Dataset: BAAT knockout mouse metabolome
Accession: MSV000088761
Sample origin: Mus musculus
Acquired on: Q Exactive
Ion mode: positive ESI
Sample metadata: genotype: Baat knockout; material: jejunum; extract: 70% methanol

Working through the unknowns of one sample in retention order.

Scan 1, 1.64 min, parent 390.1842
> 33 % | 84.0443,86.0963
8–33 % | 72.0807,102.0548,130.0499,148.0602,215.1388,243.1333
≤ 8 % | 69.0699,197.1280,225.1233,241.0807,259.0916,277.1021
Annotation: By mass alone: 130.0499 C5H8NO3+, 102.0548 C4H8NO2+, 86.0963 C5H12N+, 84.0443 C4H6NO+, 72.0807 C4H10N+, 69.0699 C5H9+. Possible markers: 86.0963 (leucine or isoleucine immonium), 84.0443 (glutamate or glutamine fragment).

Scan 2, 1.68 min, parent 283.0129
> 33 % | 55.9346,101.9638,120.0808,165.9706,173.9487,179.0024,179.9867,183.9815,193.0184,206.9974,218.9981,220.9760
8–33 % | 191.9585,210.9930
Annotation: Likely iron adduct ion: FeC10H13NO5+. Estimated probability 0.90.

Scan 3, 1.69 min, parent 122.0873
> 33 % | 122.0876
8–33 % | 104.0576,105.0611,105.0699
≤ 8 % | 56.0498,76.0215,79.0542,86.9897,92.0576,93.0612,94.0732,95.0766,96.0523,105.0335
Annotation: Losses from the precursor: NH3 to 105.0611, HCN to 95.0766.

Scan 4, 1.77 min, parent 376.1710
> 33 % | 72.0807 [C4H10N+],84.0443 [C4H6NO+],86.0963 [C5H12N+],102.0548 [C4H8NO2+],118.0862 [C5H12NO2+]
8–33 % | 70.0651 [C4H8N+],129.1022 [C6H13N2O+],167.0816 [C8H11N2O2+],183.1128 [C9H15N2O2+ loss of C6H11NO6],201.1237 [C9H17N2O3+ loss of C6H9NO5],213.0871 [C9H13N2O4+ loss of C6H13NO4],229.1172 [C10H17N2O4+ loss of C5H9NO4],241.0815 [C10H13N2O5+ loss of C5H13NO3],259.0929 [C10H15N2O6+ loss of C5H11NO2]
Annotation: Tentatively Glu-Glu-Val, CC(C)C(NC(=O)C(CCC(=O)O)NC(=O)C(N)CCC(=O)O)C(=O)O or a related isomer (C15H25N3O8, [M+H]+). Estimated probability 0.57.
Chance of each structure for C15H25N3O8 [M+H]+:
  Glu-Glu-Val, CC(C)C(NC(=O)C(CCC(=O)O)NC(=O)C(N)CCC(=O)O)C(=O)O: 57%
  not listed: 43%

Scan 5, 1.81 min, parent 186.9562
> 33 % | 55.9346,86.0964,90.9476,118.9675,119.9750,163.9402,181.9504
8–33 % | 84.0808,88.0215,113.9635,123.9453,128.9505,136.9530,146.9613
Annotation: Reads as inorganic or metal-containing ion. Estimated probability 0.80.

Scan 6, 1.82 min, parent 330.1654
> 33 % | 70.0651 [C4H8N+],72.0807 [C4H10N+],116.0705 [C5H10NO2+]
8–33 % | 86.0963 [C5H12N+],215.1024 [C9H15N2O4+ loss of C5H9NO2],231.0964 [C9H15N2O5+ loss of C5H9NO]
≤ 8 % | 84.0808 [C5H10N+],169.0964 [C8H13N2O2+ loss of C6H11NO4],183.1493 [C10H19N2O+ loss of C4H5NO5],185.0918 [C8H13N2O3+ loss of C6H11NO3],187.1079 [C8H15N2O3+ loss of C6H9NO3],196.0602 [C9H10NO4+ loss of C5H14N2O2],213.0873 [C9H13N2O4+ loss of C5H11NO2],330.1658 [C14H24N3O6+ (precursor)]
Annotation: Likely Val-Asp-Pro, CC(C)C(N)C(=O)NC(CC(=O)O)C(=O)N1CCCC1C(=O)O or a close isomer (C14H23N3O6, [M+H]+). Likely class: Carboxylic acids and derivatives. Estimated probability 0.78.
Chance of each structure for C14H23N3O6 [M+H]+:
  Val-Asp-Pro, CC(C)C(N)C(=O)NC(CC(=O)O)C(=O)N1CCCC1C(=O)O: 78%
  not listed: 22%

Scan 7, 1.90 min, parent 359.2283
> 33 % | 70.0650 [C4H8N+],72.0807 [C4H10N+],84.0443 [C4H6NO+],86.0963 [C5H12N+],130.0499 [C5H8NO3+],147.0763 [C5H11N2O3+]
8–33 % | 72.0445 [C3H6NO+],84.0808 [C5H10N+],88.0215,185.1647 [C10H21N2O+ loss of C6H10N2O4],213.1595 [C11H21N2O2+ loss of C5H10N2O3],261.1259
≤ 8 % | 101.0708 [C4H9N2O+],132.0477
Annotation: Ion C16H31N4O5+, likely [M+H]+ of C16H30N4O5; structure open. Estimated probability 0.97.
Chance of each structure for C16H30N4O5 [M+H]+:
  Val-Leu-Gln, CC(C)CC(NC(=O)C(N)C(C)C)C(=O)NC(CCC(N)=O)C(=O)O: 21%
  Val-Ile-Gln, CCC(C)C(NC(=O)C(N)C(C)C)C(=O)NC(CCC(N)=O)C(=O)O: 12%
  not listed: 67%

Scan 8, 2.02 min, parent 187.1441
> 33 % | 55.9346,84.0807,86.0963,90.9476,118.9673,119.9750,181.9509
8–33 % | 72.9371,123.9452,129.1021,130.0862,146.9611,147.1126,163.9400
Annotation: Ion formula C9H19N2O2+; adduct and structure open. This scan alone may not settle the call. Much of the strong signal is not assigned to this ion.
